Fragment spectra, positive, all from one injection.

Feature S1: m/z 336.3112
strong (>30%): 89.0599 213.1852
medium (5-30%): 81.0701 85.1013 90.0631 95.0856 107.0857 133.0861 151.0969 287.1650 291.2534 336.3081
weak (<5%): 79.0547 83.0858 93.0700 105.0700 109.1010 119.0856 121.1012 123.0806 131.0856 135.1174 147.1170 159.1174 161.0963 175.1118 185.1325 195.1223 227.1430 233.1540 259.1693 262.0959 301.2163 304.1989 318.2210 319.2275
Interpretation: Ion formula C18H42NO4+; adduct and structure open. Some main peaks are unassigned, so the spectrum may be mixed. RT = 10.2 min

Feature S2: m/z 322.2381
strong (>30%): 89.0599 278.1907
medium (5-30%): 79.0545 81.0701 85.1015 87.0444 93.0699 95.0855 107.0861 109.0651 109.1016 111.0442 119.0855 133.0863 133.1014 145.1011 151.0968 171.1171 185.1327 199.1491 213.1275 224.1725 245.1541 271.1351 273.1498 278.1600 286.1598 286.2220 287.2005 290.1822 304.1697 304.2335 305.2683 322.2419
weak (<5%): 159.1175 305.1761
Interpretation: Ion C19H32NO3+, likely [M+NH4]+ of C19H28O3; structure open. Some main peaks are unassigned, so the spectrum may be mixed. RT = 10.3 min

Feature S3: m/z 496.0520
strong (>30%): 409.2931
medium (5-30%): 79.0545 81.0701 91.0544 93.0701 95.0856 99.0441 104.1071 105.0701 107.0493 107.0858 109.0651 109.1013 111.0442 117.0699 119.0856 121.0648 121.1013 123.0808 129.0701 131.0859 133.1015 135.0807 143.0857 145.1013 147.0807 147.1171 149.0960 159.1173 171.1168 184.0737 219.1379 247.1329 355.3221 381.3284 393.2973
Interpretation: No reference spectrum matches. No confident formula. Small ions: 171.1168 C13H15+, 159.1173 C12H15+, 149.0960 C10H13O+, 147.1171 C11H15+, 145.1013 C11H13+, 143.0857 C11H11+, 135.0807 C9H11O+, 133.1015 C10H13+, 131.0859 C10H11+, 129.0701 C10H9+, 123.0808 C8H11O+, 121.1013 C9H13+, 121.0648 C8H9O+, 119.0856 C9H11+, 117.0699 C9H9+, 111.0442 C6H7O2+, 109.1013 C8H13+, 109.0651 C7H9O+, 107.0858 C8H11+, 107.0493 C7H7O+, 105.0701 C8H9+, 104.1071 C5H14NO+, 99.0441 C5H7O2+, 95.0856 C7H11+, 93.0701 C7H9+, 91.0544 C7H7+, 81.0701 C6H9+, 79.0545 C6H7+. RT = 10.3 min

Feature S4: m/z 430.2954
strong (>30%): 119.0858 [C9H11+] 133.1013 [C10H13+] 143.0857 [C11H11+] 171.1170 [C13H15+] 199.0732 299.1623 307.2061 311.2949 399.2512
medium (5-30%): 81.0701 [C6H9+] 83.0858 [C6H11+] 93.0701 [C7H9+] 95.0493 [C6H7O+] 97.0650 [C6H9O+] 101.0963 [C6H13O+] 105.0701 [C8H9+] 107.0857 [C8H11+] 109.0651 [C7H9O+] 115.0392 [C5H7O3+] 121.1014 [C9H13+] 131.0858 [C10H11+] 143.0110 145.1015 [C11H13+] 149.0958 [C10H13O+] 157.1013 [C12H13+] 159.1170 [C12H15+] 161.0965 [C11H13O+] 169.1010 [C13H13+] 173.1328 [C13H17+] 197.1329 [C15H17+] 213.1269 [C15H17O+] 221.1331 [C17H17+] 223.1482 [C17H19+] 231.1383 [C15H19O2+ (loss of C11H21NO2)] 245.1540 [C16H21O2+ (loss of C10H19NO2)] 289.1964
Interpretation: Ion formula C26H40NO4+; adduct and structure open. RT = 10.3 min

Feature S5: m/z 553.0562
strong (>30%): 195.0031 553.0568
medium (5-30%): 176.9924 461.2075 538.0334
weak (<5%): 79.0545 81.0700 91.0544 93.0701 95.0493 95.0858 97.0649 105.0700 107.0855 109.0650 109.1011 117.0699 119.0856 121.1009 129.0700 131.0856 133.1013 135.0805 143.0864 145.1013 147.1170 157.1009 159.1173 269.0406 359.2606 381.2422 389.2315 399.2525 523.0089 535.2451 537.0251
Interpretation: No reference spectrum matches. No confident formula. Small ions: 159.1173 C12H15+, 157.1009 C12H13+, 147.1170 C11H15+, 145.1013 C11H13+, 135.0805 C9H11O+, 133.1013 C10H13+, 131.0856 C10H11+, 129.0700 C10H9+, 121.1009 C9H13+, 119.0856 C9H11+, 117.0699 C9H9+, 107.0855 C8H11+, 105.0700 C8H9+, 97.0649 C6H9O+, 95.0858 C7H11+, 93.0701 C7H9+, 91.0544 C7H7+, 81.0700 C6H9+, 79.0545 C6H7+. RT = 10.3 min

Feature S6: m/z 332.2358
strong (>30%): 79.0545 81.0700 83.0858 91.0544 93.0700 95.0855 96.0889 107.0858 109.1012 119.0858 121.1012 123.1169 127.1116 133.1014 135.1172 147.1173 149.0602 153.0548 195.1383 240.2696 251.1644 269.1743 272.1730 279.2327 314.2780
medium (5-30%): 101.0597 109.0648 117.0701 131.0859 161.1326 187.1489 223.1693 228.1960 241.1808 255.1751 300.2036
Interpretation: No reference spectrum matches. No confident formula. Small ions: 161.1326 C12H17+, 147.1173 C11H15+, 135.1172 C10H15+, 133.1014 C10H13+, 131.0859 C10H11+, 127.1116 C8H15O+, 123.1169 C9H15+, 121.1012 C9H13+, 119.0858 C9H11+, 117.0701 C9H9+, 109.1012 C8H13+, 109.0648 C7H9O+, 107.0858 C8H11+, 101.0597 C5H9O2+, 95.0855 C7H11+, 93.0700 C7H9+, 91.0544 C7H7+, 83.0858 C6H11+, 81.0700 C6H9+, 79.0545 C6H7+. Often a marker: 91.0544 (benzyl or tropylium); isomers are possible. RT = 10.3 min

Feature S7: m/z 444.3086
strong (>30%): 199.0732 [C6H16O5P+] 299.1622 [C12H28O6P+ (loss of C8H19NO)] 399.2512 [C18H40O7P+ (loss of C2H7N)]
medium (5-30%): 83.0858 [C6H11+] 98.9843 [H4O4P+] 101.0962 [C6H13O+] 143.0106 [C2H8O5P+]
weak (<5%): 125.0000 225.0890 243.0995
Interpretation: Ion C20H47NO7P+, likely [M+NH4]+ of C20H43O7P; structure open. RT = 10.3 min.
Candidates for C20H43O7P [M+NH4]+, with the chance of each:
  CCCCCCOCCOP(=O)(OCCOCCCC)OCCOCCCC (in silico) (0.10)
  something else (0.90)

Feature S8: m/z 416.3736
strong (>30%): 132.1021 [C6H14NO2+] 311.2950 [C20H39O2+ (loss of C4H11NO2)] 416.3740 [C24H50NO4+ (precursor)]
medium (5-30%): 88.0758 [C4H10NO+] 114.0916 [C6H12NO+]
weak (<5%): 81.0701 83.0856 84.0811 85.1015 91.0545 93.0700 95.0856 97.1014 99.0442 105.0701 107.0858 109.1012 119.0858 121.1014 133.1011 150.1127 155.1069 283.2637 335.2220
Interpretation: Tentatively CCCCCCCCCCCCCCCCCC(=O)OCCN(CCO)CCO or a related isomer (C24H49NO4, [M+H]+). Likely class: Fatty Acyls. RT = 10.3 min.
Candidates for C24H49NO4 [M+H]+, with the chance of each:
  CCCCCCCCCCCCCCCCCC(=O)OCCN(CCO)CCO (0.64)
  something else (0.36)

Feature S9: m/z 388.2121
strong (>30%): 105.0337 [C7H5O+] 163.0756 [C10H11O2+]
medium (5-30%): 79.0546 [C6H7+] 81.0703 [C6H9+] 91.0544 [C7H7+] 93.0702 [C7H9+] 95.0857 [C7H11+] 97.0649 [C6H9O+] 97.1014 [C7H13+] 105.0699 [C8H9+] 107.0856 [C8H11+] 109.0650 [C7H9O+] 109.1014 [C8H13+] 119.0855 [C9H11+] 121.1012 [C9H13+] 125.0964 [C8H13O+] 131.0854 [C10H11+] 133.1011 [C10H13+] 135.0809 [C9H11O+] 135.1168 [C10H15+] 137.0963 [C9H13O+] 145.1017 [C11H13+] 147.1171 [C11H15+] 149.0957 [C10H13O+] 153.0915 [C9H13O2+] 155.1070 [C9H15O2+] 157.1013 [C12H13+] 159.0806 [C11H11O+] 159.1171 [C12H15+] 173.1175 [C9H17O3+] 187.1330 [C10H19O3+] 271.1697 [C18H23O2+ (loss of C4H7NO3)] 275.2009 [C18H27O2+ (loss of C4H3NO3)] 289.2159 [C19H29O2+ (loss of C3HNO3)] 303.1963 [C19H27O3+ (loss of C3H3NO2)] 321.2434
Interpretation: Ion C22H30NO5+, likely [M+NH4]+ of C22H26O5; structure open. RT = 10.3 min

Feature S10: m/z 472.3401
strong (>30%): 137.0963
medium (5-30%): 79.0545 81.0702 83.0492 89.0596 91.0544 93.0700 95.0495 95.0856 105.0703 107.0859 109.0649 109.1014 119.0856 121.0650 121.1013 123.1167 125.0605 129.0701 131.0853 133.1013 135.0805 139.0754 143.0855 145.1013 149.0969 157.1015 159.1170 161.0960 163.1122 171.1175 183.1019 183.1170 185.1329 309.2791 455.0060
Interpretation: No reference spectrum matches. No confident formula. Small ions: 171.1175 C13H15+, 163.1122 C11H15O+, 161.0960 C11H13O+, 159.1170 C12H15+, 157.1015 C12H13+, 145.1013 C11H13+, 143.0855 C11H11+, 137.0963 C9H13O+, 135.0805 C9H11O+, 133.1013 C10H13+, 131.0853 C10H11+, 129.0701 C10H9+, 123.1167 C9H15+, 121.1013 C9H13+, 121.0650 C8H9O+, 119.0856 C9H11+, 109.1014 C8H13+, 109.0649 C7H9O+, 107.0859 C8H11+, 105.0703 C8H9+, 95.0856 C7H11+, 95.0495 C6H7O+, 93.0700 C7H9+, 91.0544 C7H7+, 89.0596 C4H9O2+, 83.0492 C5H7O+, 81.0702 C6H9+, 79.0545 C6H7+. RT = 10.4 min

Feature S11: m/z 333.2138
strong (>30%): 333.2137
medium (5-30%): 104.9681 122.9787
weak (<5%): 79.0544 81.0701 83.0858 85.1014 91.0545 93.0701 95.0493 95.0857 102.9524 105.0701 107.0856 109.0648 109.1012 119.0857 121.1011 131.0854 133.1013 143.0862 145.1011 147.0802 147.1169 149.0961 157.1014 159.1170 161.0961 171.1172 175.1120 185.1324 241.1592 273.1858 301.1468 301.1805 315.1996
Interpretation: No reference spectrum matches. No confident formula. Small ions: 147.1169 C11H15+, 133.1013 C10H13+, 131.0854 C10H11+, 121.1011 C9H13+, 119.0857 C9H11+, 109.1012 C8H13+, 109.0648 C7H9O+, 107.0856 C8H11+, 105.0701 C8H9+, 95.0857 C7H11+, 93.0701 C7H9+, 91.0545 C7H7+, 85.1014 C6H13+, 81.0701 C6H9+, 79.0544 C6H7+. RT = 10.4 min

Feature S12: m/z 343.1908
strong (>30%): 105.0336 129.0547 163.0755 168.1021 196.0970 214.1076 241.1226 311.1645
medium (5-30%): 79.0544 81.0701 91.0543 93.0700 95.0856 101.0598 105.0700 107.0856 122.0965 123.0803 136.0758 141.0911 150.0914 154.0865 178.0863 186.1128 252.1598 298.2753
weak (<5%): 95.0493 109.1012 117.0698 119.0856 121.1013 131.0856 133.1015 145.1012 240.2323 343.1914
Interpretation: Ion formula C21H27O4+; adduct and structure open. A better scan would help confirm this. Some main peaks are unassigned, so the spectrum may be mixed. RT = 10.4 min

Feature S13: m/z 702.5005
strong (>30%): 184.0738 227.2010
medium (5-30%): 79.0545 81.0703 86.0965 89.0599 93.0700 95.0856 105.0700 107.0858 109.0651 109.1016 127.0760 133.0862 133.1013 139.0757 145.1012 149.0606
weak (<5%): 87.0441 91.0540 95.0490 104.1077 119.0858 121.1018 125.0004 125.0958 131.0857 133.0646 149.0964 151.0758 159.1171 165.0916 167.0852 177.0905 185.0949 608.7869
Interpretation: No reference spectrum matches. No confident formula. Small ions: 145.1012 C11H13+, 139.0757 C8H11O2+, 133.1013 C10H13+, 133.0862 C6H13O3+, 109.1016 C8H13+, 109.0651 C7H9O+, 107.0858 C8H11+, 105.0700 C8H9+, 95.0856 C7H11+, 93.0700 C7H9+, 89.0599 C4H9O2+, 86.0965 C5H12N+, 81.0703 C6H9+, 79.0545 C6H7+. RT = 10.4 min

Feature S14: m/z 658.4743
strong (>30%): 227.2009 [C14H27O2+]
medium (5-30%): 89.0599 [C4H9O2+] 133.0861 [C6H13O3+] 184.0736 [C9H12O4+•]
weak (<5%): 81.0700 86.0965 95.0856 107.0853 131.0857 135.0806 177.1123 271.2274
Interpretation: Likely CCCCCCCCCCCC(=O)OCCOCCOCCOCCOCCOCCOCCOCCOCCOCCO or a close isomer (C32H64O12, [M+NH4]+). RT = 10.4 min.
Candidates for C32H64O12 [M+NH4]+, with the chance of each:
  CCCCCCCCCCCC(=O)OCCOCCOCCOCCOCCOCCOCCOCCOCCOCCO (0.74)
  something else (0.26)

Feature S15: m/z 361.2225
strong (>30%): 129.0184 [C5H5O4+] 185.0811 [C9H13O4+ (loss of C9H20O3)]
medium (5-30%): 83.0494 [C5H7O+] 91.0544 [C7H7+] 93.0700 [C7H9+] 111.0079 [C5H3O3+] 119.0857 [C9H11+] 131.0856 [C10H11+] 157.0134 [C6H5O5+] 318.1018
weak (<5%): 79.0546 81.0702 95.0492 97.0651 105.0700 [C8H9+] 107.0859 109.0650 117.0697 121.1015 129.0694 133.1014 135.0804 139.0029 147.0804 149.0963 155.0861 157.1014 159.0807 161.0962 187.1116 221.1335 249.1280 259.1540 319.1092 329.2124 346.0572
Interpretation: Tentatively Tributyl citrate, CCCCOC(=O)CC(O)(CC(=O)OCCCC)C(=O)OCCCC or a related isomer (C18H32O7, [M+H]+). RT = 10.5 min

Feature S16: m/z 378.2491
strong (>30%): 129.0184 [C5H5O4+] 185.0811 [C9H13O4+ (loss of C9H23NO3)]
medium (5-30%): 81.0701 [C6H9+] 91.0543 [C7H7+] 93.0700 [C7H9+] 95.0857 [C7H11+] 97.0648 [C6H9O+] 105.0701 [C8H9+] 107.0856 [C8H11+] 111.0442 [C6H7O2+] 115.0756 [C6H11O2+] 119.0857 [C9H11+] 129.0547 [C6H9O3+] 143.0706 [C7H11O3+] 157.0141 [C6H5O5+] 161.0810 [C7H13O4+] 175.0966 [C8H15O4+] 259.1537 [C13H23O5+ (loss of C5H13NO2)] 297.2081 311.1999
weak (<5%): 79.0545 [C6H7+] 83.0492 [C5H7O+] 89.0598 [C4H9O2+] 101.0599 [C5H9O2+] 111.0079 [C5H3O3+] 117.0700 121.1012 [C9H13+] 123.0806 [C8H11O+] 127.0758 133.1014 [C10H13+] 135.1169 [C10H15+] 139.0029 141.0703 [C11H9+] 145.1011 279.1744 315.2186
Interpretation: [M+NH4]+ of C18H32O7; best candidate, uncertain: Tributyl citrate, CCCCOC(=O)CC(O)(CC(=O)OCCCC)C(=O)OCCCC. RT = 10.5 min.
Candidates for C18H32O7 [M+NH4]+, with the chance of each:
  Tributyl citrate, CCCCOC(=O)CC(O)(CC(=O)OCCCC)C(=O)OCCCC (0.58)
  tris(2-methylpropyl) 2-hydroxypropane-1,2,3-tricarboxylate, CC(C)COC(=O)CC(O)(CC(=O)OCC(C)C)C(=O)OCC(C)C (0.10)
  CCCCOC(=O)CC(O)(CC(=O)OCC(C)C)C(=O)OCC(C)C (0.04)
  something else (0.28)

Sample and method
Source given for the study: Ocean Environmental Samples
Instrument: Q Exactive
This injection: method: Q Exactive
Project: 220420 EcoHABMBARI0421 EnvMetabOrbi
Tags: Ocean
